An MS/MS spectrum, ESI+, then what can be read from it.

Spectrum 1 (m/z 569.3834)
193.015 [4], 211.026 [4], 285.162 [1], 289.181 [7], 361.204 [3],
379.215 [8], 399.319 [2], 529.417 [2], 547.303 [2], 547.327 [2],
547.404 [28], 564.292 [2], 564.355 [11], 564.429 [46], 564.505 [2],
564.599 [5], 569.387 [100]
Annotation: The ion is C30H58NaO6S+. Another ion of the same compound would help confirm this. Eluted at 5.8 min.

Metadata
Species: Mus musculus
Method: QTOF positive mode
Run type: standard
Material: lipid standards
Study: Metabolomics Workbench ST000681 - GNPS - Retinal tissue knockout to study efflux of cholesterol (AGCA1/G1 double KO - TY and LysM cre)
Keywords: Metabolomics Workbench, ST000681, MS analysis
